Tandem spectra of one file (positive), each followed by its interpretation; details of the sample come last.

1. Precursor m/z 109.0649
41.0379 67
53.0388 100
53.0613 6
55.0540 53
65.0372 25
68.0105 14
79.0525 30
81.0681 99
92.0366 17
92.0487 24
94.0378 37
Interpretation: Ion formula probably C7H9O+. Another ion of the same compound would help confirm this. RT 105.9 min.

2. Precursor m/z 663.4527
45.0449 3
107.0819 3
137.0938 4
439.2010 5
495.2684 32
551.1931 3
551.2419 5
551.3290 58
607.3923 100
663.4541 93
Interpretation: Likely Tris(2,4-di-tert-butylphenyl)phosphate, CC(C)(C)c1ccc(OP(=O)(Oc2ccc(C(C)(C)C)cc2C(C)(C)C)Oc2ccc(C(C)(C)C)cc2C(C)(C)C)c(C(C)(C)C)c1 (C42H63O4P, [M+H]+). Likely class: Organic phosphoric acids and derivatives. Estimated probability 0.76. RT 105.6 min.
Chance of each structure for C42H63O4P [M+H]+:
Tris(2,4-di-tert-butylphenyl)phosphate, CC(C)(C)c1ccc(OP(=O)(Oc2ccc(C(C)(C)C)cc2C(C)(C)C)Oc2ccc(C(C)(C)C)cc2C(C)(C)C)c(C(C)(C)C)c1, p=76%
none of these, p=24%
Fragment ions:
439.2010: C26H32O4P+
495.2684: C30H40O4P+
551.3290: C34H48O4P+
607.3923: C38H56O4P+
663.4541: C42H64O4P+ (precursor)

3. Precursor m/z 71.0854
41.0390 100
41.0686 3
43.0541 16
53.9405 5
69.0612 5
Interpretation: Composition C5H11+; not identified further. Estimated probability 1.00. RT 105.9 min.
Fragment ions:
41.0390: C3H5+
43.0541: C3H7+

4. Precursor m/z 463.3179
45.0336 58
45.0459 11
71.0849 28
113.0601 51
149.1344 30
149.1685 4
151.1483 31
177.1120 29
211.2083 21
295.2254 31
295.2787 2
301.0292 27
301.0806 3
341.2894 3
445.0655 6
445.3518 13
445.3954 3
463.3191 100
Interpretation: Likely DINCH, CC(C)CCCCCCOC(=O)C1CCCCC1C(=O)OCCCCCCC(C)C (C26H48O4, [M+K]+). Likely class: Fatty Acyls. Another ion of the same compound would help confirm this. Estimated probability 0.70. RT 106.0 min.
Fragment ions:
45.0336: C2H5O+
71.0849: C5H11+
113.0601: C6H9O2+
151.1483: C11H19+
295.2254: C18H31O3+
463.3191: C26H48KO4+ (precursor)

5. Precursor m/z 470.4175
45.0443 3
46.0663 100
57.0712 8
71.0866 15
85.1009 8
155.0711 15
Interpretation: By mass alone: 155.0711 C8H11O3+, 85.1009 C6H13+, 71.0866 C5H11+. Formula: undetermined. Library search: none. RT 106.1 min.

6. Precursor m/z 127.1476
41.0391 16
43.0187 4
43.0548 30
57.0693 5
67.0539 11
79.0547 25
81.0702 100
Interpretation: Composition C9H19+; not identified further. Some main peaks are unassigned, so the spectrum may be mixed. RT 106.2 min.

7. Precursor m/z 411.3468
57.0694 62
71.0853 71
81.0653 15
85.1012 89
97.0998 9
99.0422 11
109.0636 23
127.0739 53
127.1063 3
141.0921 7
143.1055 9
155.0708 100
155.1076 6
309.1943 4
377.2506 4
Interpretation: C25H47O4+; most likely C25H46O4 as [M+H]+. No structure assigned. Estimated probability 0.96. RT 105.8 min.
Chance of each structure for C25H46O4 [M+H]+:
CC(C)CCCCCCOC(=O)C1CCCCC1C(=O)OCCCCCC(C)C, p=10%
none of these, p=90%
Fragment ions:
57.0694: C4H9+
71.0853: C5H11+
85.1012: C6H13+
141.0921: C8H13O2+
155.0708: C8H11O3+
155.1076: C9H15O2+

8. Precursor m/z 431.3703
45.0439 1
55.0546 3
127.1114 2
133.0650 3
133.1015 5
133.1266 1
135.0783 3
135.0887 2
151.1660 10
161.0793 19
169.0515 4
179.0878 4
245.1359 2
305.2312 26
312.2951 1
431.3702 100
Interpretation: By mass alone: 133.1015 C10H13+, 55.0546 C4H7+. Formula: undetermined. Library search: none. RT 106.0 min.

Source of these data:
Source: Homo sapiens
Mass spectrometer: 6545 Q-TOF LC/MS
This injection: a blank or control run
Study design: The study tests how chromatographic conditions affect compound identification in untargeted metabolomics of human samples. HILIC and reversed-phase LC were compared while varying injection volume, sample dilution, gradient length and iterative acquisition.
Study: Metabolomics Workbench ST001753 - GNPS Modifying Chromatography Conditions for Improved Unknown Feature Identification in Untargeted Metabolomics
Keywords: GNPS
